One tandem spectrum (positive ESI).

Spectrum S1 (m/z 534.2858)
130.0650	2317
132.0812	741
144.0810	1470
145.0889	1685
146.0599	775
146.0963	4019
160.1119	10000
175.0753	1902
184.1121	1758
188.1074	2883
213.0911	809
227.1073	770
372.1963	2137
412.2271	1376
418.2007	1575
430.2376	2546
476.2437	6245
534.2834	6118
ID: Ion formula probably C32H40NO6+. Estimated probability 0.53. RT 6.0 min.
Fragment ions: 534.2834: precursor | 476.2437: C29H34NO5+ (C3H6O lost) | 430.2376: C28H32NO3+ (C4H8O3 lost) | 418.2007: C26H28NO4+ (C6H12O2 lost) | 412.2271: C28H30NO2+ (C4H10O4 lost) | 372.1963: C25H26NO2+ (C7H14O4 lost) | 227.1073: C15H15O2+ | 213.0911: C14H13O2+ | 188.1074: C12H14NO+ | 184.1121: C13H14N+ | 175.0753: C11H11O2+ | 160.1119: C11H14N+ | 146.0963: C10H12N+ | 146.0599: C9H8NO+ | 145.0889: C10H11N+• | 144.0810: C10H10N+ | 132.0812: C9H10N+ | 130.0650: C9H8N+

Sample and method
Instrument: Q Exactive Plus
Method: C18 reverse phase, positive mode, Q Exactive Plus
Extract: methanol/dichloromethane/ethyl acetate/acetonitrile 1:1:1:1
Setting: city: Oklahoma City
State: OK
Material: backyard soil
Project: Universtiy of Oklahoma USA soils 2019
